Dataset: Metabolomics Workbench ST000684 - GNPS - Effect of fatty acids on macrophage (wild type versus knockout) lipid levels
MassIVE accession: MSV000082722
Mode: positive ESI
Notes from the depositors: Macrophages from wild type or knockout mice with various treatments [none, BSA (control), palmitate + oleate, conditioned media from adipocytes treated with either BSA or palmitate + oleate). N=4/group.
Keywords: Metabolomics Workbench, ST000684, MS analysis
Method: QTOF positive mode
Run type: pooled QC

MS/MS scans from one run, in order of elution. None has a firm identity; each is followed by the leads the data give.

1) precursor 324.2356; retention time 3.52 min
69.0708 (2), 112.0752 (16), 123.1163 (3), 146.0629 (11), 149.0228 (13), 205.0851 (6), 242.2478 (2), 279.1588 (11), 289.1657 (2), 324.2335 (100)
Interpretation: Small ions: 123.1163 C9H15+.

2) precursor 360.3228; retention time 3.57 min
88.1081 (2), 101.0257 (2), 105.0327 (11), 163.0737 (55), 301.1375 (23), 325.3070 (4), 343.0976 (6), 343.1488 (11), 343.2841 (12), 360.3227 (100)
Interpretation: Tentative composition C22H43NNaO+. This ion alone may not settle the call.

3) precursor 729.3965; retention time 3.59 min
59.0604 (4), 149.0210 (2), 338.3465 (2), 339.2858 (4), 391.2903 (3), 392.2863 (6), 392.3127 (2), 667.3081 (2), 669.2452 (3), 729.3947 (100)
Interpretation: Small ions: 59.0604 C2H7N2+.

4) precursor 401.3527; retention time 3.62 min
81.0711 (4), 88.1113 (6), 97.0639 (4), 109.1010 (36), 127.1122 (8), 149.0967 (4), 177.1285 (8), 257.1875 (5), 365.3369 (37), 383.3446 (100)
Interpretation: Small ions: 127.1122 C8H15O+, 109.1010 C8H13+, 88.1113 C5H14N+.

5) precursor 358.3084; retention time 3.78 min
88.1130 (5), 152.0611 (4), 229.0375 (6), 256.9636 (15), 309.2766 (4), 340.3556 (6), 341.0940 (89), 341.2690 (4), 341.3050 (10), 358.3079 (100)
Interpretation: Composition C22H41NNaO+; not identified further. This ion alone may not settle the call.

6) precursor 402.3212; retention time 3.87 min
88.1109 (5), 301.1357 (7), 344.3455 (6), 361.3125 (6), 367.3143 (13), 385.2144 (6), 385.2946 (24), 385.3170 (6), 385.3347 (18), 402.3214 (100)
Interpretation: Precursor loses NH3 to 385.2946.

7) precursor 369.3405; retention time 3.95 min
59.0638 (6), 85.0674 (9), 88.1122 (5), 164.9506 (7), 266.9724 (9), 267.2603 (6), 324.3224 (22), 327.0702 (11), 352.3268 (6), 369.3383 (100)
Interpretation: Small ions: 88.1122 C5H14N+.

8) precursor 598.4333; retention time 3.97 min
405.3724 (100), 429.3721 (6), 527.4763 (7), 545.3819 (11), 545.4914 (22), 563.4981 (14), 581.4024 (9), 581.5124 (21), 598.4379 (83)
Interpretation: Ranked ion formulas (unconfirmed): C33H60NO8+ (score 0.35, explains 51%).

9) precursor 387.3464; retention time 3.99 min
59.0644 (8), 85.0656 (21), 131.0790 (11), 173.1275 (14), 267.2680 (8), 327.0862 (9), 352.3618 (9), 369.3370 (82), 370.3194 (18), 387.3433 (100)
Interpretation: Ranked ion formulas (unconfirmed): C23H47O4+ (score 0.78, explains 30%). The first would be C23H46O4 as [M+H]+. Under C23H47O4+: fragment formulas: 369.3370 C23H45O3+, 267.2680 C18H35O+, 85.0656 C5H9O+.

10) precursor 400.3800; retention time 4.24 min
88.1122 (25, C5H14N+), 98.0953 (3), 116.1076 (6, C6H14NO+), 175.0140 (3), 325.3090 (8, C21H41O2+ loss of C3H9NO), 351.3321 (8), 383.3118 (3), 383.3454 (10), 383.3638 (3), 400.3792 (100, C24H50NO3+ (precursor))
Interpretation: Tentative composition C24H50NO3+. A better scan would help confirm this. Confidence 0.80.
Structure candidates for C24H46O3 [M+NH4]+, most likely first: Lauric anhydride, CCCCCCCCCCCC(=O)OC(=O)CCCCCCCCCCC 0.05; 14-oxotetracosanoic acid, CCCCCCCCCCC(=O)CCCCCCCCCCCCC(=O)O 0.03; 18-oxotetracosanoic acid, CCCCCCC(=O)CCCCCCCCCCCCCCCCC(=O)O 0.03; 17-oxotetracosanoic acid, CCCCCCCC(=O)CCCCCCCCCCCCCCCC(=O)O 0.03; none of these 0.86

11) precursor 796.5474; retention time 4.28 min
184.0728 (5), 613.4806 (14), 737.4755 (17, C39H71NaO9P+ loss of C3H9N), 738.5043 (6), 778.5450 (15), 794.0416 (1), 796.5485 (100, C42H80NNaO9P+ (precursor))
Interpretation: Tentatively the lipid PC 34:2;O (C42H80NO9P, [M+Na]+). This ion alone may not settle the call. Confidence 0.70.

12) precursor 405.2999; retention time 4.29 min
57.0730 (4), 71.0859 (7, C5H11+), 85.1012 (7, C6H13+), 127.1516 (4), 149.0234 (37, C8H5O3+), 275.1645 (6, C17H23O3+), 279.1461 (7), 333.1769 (6), 344.9077 (4), 405.3000 (100, C25H41O4+ (precursor))
Interpretation: Likely formula C25H40O4 ([M+H]+, ion C25H41O4+). Class: Benzene and substituted derivatives. A better scan would help confirm this. Confidence 0.92.
Structure candidates for C25H40O4 [M+H]+, most likely first: 2-O-nonyl 1-O-octyl benzene-1,2-dicarboxylate, CCCCCCCCCOC(=O)c1ccccc1C(=O)OCCCCCCCC 0.10; CC(C)CCCCCCOC(=O)c1ccc(C(=O)OCCCCCC(C)C)cc1 0.06; none of these 0.84

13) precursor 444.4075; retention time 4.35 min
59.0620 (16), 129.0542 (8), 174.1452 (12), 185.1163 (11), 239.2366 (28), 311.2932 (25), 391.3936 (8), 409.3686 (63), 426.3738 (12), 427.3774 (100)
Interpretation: Precursor loses H2O + NH3 to 409.3686. Ranked ion formulas (unconfirmed): C26H54NO4+ (score 0.64, explains 63%). Under C26H54NO4+: fragments: 427.3774 C26H51O4+, 409.3686 C26H49O3+, 311.2932 C20H39O2+, 239.2366 C16H31O+, 185.1163 C10H17O3+, 129.0542 C6H9O3+.

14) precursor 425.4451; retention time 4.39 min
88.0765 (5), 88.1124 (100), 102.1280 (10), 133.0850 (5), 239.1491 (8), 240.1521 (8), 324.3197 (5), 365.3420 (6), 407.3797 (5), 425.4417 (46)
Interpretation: Small ions: 102.1280 C6H16N+, 88.1124 C5H14N+. Ranked ion formulas (unconfirmed): C27H57N2O+ (score 0.10, explains 34%).

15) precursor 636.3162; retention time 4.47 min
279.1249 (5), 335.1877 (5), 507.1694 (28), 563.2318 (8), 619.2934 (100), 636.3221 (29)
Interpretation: Unassigned.

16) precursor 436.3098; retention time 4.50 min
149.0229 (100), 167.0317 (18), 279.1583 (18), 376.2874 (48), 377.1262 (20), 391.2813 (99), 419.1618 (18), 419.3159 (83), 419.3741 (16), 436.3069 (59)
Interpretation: Precursor loses C2H4O2 to 376.2874.

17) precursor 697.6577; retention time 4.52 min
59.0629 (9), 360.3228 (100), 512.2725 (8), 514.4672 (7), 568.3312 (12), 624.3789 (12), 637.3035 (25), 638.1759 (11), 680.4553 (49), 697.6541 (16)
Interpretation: Tentative composition C44H86N2NaO2+. A better scan would help confirm this.

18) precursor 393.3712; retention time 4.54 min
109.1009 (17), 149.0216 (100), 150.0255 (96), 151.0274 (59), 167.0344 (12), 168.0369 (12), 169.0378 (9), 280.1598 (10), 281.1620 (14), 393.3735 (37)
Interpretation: Small ions: 109.1009 C8H13+.

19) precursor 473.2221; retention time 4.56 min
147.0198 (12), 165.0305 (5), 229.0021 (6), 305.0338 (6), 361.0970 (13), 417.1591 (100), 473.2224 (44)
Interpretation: Precursor loses C4H8 to 417.1591. Ranked ion formulas (unconfirmed): C23H39O6P2+ (score 0.34, explains 100%).

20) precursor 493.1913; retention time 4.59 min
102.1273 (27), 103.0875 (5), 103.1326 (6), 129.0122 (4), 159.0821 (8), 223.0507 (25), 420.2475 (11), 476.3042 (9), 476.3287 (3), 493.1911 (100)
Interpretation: Tentative composition C25H35O6P2+. A better scan would help confirm this.

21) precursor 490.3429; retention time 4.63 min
249.0692 (6), 305.1271 (11), 361.1935 (44, C21H30O3P+), 417.2552 (45, C25H38O3P+ loss of C4H11N), 473.3180 (100, C29H46O3P+ loss of NH3)
Interpretation: Tentative composition C29H49NO3P+. Class: Benzene and substituted derivatives. Confidence 0.78.
Structure candidates for C29H45O3P [M+NH4]+, most likely first: bis(2,4-ditert-butylphenyl) methyl phosphite, COP(Oc1ccc(C(C)(C)C)cc1C(C)(C)C)Oc1ccc(C(C)(C)C)cc1C(C)(C)C 0.30; CC(C)(C)c1ccc(OP(C)(=O)Oc2ccc(C(C)(C)C)cc2C(C)(C)C)c(C(C)(C)C)c1 0.11; none of these 0.59

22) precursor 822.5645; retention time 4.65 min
184.0725 (17, C5H15NO4P+), 804.5551 (74, C46H79NO8P+ loss of H2O), 822.5645 (100, C46H81NO9P+ (precursor))
Interpretation: Likely formula C46H80NO9P ([M+H]+, ion C46H81NO9P+). Class: Glycerophospholipids. Confidence 0.95.

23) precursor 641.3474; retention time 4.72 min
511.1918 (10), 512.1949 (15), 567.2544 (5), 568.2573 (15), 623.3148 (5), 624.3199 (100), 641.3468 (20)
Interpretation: Precursor loses NH3 to 624.3199. Ranked ion formulas (unconfirmed): C28H53N2O14+ (score 0.13, explains 91%).

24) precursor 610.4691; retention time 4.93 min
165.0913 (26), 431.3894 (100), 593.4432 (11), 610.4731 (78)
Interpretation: Precursor loses NH3 to 593.4432. Ranked ion formulas (unconfirmed): C35H64NO7+ (score 0.90, explains 74%). Under C35H64NO7+: fragment formulas: 593.4432 C35H61O7+, 431.3894 C29H51O2+, 165.0913 C10H13O2+.

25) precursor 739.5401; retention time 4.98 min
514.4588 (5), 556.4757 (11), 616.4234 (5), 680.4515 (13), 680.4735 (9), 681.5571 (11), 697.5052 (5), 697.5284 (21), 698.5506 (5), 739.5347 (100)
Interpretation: Precursor loses C2H2O to 697.5284. Ranked ion formulas (unconfirmed): C41H76N2O7P+ (score 0.10, explains 81%).

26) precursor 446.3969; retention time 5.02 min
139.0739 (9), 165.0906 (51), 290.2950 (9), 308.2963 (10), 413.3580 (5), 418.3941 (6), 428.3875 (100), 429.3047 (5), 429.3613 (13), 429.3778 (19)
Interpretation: Precursor loses H2O to 428.3875. Ranked ion formulas (unconfirmed): C29H52NO2+ (score 0.88, explains 58%). The first would be C29H51NO2 as [M+H]+. Under C29H52NO2+: fragment formulas: 428.3875 C29H50NO+, 308.2963 C20H38NO+, 165.0906 C10H13O2+.

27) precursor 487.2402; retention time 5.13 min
147.0202 (9, C5H8O3P+), 305.0356 (5), 361.0943 (9, C15H23O6P2+), 417.1592 (100, C19H31O6P2+ loss of C5H10), 487.2380 (57, C24H41O6P2+ (precursor))
Interpretation: Likely formula C24H40O6P2 ([M+H]+, ion C24H41O6P2+). Confidence 0.78.
Structure candidates for C24H40O6P2 [M+H]+, most likely first: CC(C)(C)COP1OCC2(CO1)COP(Oc1ccc(C(C)(C)C)cc1C(C)(C)C)OC2 (in silico) 0.20; none of these 0.80

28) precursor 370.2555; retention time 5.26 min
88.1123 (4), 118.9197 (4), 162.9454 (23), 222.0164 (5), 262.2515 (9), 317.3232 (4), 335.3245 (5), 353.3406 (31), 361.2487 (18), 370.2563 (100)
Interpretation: Small ions: 88.1123 C5H14N+.

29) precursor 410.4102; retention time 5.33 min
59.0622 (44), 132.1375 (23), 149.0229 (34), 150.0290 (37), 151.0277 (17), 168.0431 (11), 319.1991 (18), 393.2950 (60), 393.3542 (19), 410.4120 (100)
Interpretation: Small ions: 150.0290 C6H4N3O2+, 132.1375 C7H18NO+.

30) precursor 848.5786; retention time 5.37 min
219.1745 (1, C15H23O+), 220.1760 (1), 549.4809 (1), 552.3481 (1), 553.3564 (2), 665.5077 (11), 771.5248 (2), 788.5341 (1), 789.5061 (17, C43H75NaO9P+ loss of C3H9N), 848.5751 (100, C46H84NNaO9P+ (precursor))
Interpretation: Probably PC 38:4;O, C46H84NO9P, as [M+Na]+. Confidence 0.85.

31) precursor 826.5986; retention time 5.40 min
184.0724 (24, C5H15NO4P+), 643.4691 (32, C36H68O7P+), 767.4590 (29), 808.5842 (100, C46H83NO8P+ loss of H2O)
Interpretation: Tentatively the lipid PC 38:4;O (C46H84NO9P, [M+H]+). A better scan would help confirm this. Confidence 0.66.

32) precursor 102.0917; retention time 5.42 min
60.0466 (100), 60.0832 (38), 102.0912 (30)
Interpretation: Tentative composition C5H12NO+.

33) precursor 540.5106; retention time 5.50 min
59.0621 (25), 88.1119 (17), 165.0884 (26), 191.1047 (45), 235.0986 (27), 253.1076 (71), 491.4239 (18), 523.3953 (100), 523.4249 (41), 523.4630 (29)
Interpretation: Small ions: 88.1119 C5H14N+.

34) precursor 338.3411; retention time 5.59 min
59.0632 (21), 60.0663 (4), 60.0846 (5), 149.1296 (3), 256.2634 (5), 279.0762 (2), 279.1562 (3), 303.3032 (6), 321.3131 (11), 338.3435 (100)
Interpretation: Composition C22H44NO+; not identified further.
